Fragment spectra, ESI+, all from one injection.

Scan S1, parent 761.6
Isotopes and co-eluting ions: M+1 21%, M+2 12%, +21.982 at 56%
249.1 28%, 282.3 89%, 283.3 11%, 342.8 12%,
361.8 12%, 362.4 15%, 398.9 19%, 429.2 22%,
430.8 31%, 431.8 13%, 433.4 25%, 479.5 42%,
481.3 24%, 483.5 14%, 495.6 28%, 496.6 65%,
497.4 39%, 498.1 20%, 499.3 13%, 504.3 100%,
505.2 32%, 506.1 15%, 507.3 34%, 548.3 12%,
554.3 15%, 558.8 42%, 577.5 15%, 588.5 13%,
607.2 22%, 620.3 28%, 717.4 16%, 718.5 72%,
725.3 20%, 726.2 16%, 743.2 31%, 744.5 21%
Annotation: Ion formula probably C42H83NO8P+. What was isolated is the M+1 isotope of that ion. It comes off at 50.2 min. Collision energy 35.

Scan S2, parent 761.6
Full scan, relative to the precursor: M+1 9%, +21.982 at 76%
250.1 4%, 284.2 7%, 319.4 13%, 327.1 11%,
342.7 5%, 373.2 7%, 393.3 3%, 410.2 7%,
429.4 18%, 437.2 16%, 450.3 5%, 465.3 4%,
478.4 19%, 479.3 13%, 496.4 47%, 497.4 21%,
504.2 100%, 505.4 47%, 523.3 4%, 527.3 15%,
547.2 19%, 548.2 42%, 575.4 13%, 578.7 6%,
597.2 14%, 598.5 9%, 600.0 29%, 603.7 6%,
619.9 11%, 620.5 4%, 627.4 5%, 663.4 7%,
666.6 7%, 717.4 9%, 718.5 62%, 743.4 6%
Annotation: Ion formula probably C42H83NO8P+. What was isolated is the M+1 isotope of that ion. It comes off at 50.3 min. Collision energy 35.

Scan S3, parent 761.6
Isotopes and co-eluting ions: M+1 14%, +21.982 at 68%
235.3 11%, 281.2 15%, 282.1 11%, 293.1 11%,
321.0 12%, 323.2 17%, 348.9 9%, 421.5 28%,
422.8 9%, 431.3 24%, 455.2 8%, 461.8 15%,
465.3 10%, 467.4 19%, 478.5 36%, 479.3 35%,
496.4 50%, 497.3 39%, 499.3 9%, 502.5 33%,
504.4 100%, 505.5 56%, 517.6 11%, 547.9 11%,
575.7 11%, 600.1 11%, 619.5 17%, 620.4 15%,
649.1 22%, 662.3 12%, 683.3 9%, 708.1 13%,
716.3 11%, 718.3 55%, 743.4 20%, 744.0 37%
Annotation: Ion formula probably C42H83NO8P+. What was isolated is the M+1 isotope of that ion. It comes off at 50.4 min. Collision energy 35.

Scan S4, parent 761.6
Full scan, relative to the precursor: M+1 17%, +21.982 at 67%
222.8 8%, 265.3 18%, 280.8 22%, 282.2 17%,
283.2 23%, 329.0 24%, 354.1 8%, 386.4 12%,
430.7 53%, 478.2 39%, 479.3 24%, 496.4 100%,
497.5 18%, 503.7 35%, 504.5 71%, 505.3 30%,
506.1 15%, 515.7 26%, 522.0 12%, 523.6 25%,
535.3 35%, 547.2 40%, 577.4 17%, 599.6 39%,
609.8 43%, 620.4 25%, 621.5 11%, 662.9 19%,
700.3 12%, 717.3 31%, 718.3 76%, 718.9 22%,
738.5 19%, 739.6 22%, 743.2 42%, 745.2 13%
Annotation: Ion formula probably C42H83NO8P+. What was isolated is the M+1 isotope of that ion. It comes off at 50.4 min. Collision energy 35.

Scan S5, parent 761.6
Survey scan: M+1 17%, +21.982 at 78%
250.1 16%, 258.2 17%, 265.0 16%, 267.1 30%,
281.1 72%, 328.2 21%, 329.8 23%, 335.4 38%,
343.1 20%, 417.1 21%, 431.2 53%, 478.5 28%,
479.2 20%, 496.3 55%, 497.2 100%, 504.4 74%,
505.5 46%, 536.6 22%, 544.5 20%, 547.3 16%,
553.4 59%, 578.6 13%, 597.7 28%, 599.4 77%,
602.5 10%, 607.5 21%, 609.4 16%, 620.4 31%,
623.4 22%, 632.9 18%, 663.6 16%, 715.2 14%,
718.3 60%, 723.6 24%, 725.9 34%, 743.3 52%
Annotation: Ion formula probably C42H83NO8P+. What was isolated is the M+1 isotope of that ion. It comes off at 50.4 min. Collision energy 35.

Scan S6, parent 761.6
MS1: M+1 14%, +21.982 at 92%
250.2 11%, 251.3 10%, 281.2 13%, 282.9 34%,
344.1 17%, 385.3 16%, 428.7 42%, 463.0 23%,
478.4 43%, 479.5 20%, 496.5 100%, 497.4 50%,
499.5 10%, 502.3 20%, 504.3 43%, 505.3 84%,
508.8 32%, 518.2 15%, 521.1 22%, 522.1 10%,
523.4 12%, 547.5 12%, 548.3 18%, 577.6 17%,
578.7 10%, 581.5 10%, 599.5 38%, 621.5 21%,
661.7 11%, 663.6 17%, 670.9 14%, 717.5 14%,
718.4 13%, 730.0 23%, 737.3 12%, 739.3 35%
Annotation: Ion formula probably C42H83NO8P+. What was isolated is the M+1 isotope of that ion. It comes off at 50.5 min. Collision energy 35.

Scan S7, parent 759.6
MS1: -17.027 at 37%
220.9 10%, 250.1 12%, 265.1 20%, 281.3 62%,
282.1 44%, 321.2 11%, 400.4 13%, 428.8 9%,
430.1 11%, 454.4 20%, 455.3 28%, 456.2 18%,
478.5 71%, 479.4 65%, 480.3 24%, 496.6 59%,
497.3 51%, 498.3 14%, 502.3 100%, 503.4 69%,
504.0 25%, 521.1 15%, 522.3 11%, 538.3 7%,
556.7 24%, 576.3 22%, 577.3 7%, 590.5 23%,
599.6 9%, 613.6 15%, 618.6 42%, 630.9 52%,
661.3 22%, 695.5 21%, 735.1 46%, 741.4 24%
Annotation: Ion formula probably C42H81NO8P+. What was isolated is the M+1 isotope of that ion. It comes off at 51.4 min. Collision energy 35.

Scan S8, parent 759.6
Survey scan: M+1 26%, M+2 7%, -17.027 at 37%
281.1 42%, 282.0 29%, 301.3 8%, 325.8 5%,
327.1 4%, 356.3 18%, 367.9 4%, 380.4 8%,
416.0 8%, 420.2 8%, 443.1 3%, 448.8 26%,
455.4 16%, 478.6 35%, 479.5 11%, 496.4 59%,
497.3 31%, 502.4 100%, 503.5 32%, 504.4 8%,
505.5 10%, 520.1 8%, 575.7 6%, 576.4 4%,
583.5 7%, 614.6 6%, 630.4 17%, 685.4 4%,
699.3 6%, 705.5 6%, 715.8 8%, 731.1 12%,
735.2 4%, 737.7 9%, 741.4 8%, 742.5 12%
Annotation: Ion formula probably C42H81NO8P+. What was isolated is the M+1 isotope of that ion. It comes off at 51.5 min. Collision energy 35.

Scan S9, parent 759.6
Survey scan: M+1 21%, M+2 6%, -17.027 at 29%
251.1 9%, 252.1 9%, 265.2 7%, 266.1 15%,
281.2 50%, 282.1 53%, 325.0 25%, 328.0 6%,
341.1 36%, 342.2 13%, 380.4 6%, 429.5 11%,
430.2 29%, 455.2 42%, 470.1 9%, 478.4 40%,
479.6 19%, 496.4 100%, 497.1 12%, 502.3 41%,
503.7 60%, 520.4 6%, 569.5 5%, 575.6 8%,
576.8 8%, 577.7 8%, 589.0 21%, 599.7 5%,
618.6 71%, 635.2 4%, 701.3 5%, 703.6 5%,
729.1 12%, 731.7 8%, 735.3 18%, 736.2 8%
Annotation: Ion formula probably C42H81NO8P+. What was isolated is the M+1 isotope of that ion. It comes off at 51.6 min. Collision energy 35.

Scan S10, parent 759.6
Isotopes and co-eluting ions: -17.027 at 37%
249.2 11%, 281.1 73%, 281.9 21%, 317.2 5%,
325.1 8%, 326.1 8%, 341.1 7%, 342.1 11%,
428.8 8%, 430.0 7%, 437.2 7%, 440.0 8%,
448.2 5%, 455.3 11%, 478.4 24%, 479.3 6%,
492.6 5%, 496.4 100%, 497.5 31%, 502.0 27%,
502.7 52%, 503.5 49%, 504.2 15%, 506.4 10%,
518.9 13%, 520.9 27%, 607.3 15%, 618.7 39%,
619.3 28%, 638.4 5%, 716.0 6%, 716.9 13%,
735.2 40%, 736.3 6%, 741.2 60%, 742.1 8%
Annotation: Ion formula probably C42H81NO8P+. What was isolated is the M+1 isotope of that ion. It comes off at 51.6 min. Collision energy 35.

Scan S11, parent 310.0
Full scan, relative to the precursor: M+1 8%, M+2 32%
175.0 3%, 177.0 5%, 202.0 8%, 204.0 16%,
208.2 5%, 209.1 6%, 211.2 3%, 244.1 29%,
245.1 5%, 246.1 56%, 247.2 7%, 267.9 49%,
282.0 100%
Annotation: Reads as inorganic or metal-containing ion. A better scan would help confirm this. Confidence 0.78. It comes off at 55.1 min. Collision energy 35.

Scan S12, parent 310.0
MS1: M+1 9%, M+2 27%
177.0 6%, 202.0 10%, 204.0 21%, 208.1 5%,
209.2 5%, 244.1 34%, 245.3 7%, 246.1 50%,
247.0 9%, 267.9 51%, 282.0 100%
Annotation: Reads as inorganic or metal-containing ion. A better scan would help confirm this. Confidence 0.78. It comes off at 55.1 min. Collision energy 35.

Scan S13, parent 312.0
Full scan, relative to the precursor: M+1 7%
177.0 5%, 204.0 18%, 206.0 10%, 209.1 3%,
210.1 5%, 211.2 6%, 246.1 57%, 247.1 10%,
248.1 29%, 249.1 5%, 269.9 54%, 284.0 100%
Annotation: Reads as inorganic or metal-containing ion. A better scan would help confirm this. Confidence 0.78. It comes off at 55.1 min. Collision energy 35.

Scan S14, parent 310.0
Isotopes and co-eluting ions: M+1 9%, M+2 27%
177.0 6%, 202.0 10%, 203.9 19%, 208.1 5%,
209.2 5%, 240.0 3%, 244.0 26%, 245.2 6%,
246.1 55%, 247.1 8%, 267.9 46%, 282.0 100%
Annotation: Reads as inorganic or metal-containing ion. A better scan would help confirm this. Confidence 0.78. It comes off at 55.1 min. Collision energy 35.

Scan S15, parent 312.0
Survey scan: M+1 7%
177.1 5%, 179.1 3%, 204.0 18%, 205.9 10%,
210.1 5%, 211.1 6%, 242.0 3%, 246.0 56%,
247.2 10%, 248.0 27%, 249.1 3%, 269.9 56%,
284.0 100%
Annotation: Reads as inorganic or metal-containing ion. A better scan would help confirm this. Confidence 0.78. It comes off at 55.1 min. Collision energy 35.

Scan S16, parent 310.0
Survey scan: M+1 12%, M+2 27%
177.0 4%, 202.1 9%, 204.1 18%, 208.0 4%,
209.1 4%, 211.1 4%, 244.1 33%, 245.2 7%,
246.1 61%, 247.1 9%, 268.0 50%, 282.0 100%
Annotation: Reads as inorganic or metal-containing ion. A better scan would help confirm this. Confidence 0.78. It comes off at 55.2 min. Collision energy 35.

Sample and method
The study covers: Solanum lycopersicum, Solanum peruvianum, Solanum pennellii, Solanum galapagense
Mass spectrometer: LTQ-FT (Thermo Fisher Scientific)
This injection: organism: Solanum habrochaites; tissue: fruit; cultivar: LA1777
Dataset: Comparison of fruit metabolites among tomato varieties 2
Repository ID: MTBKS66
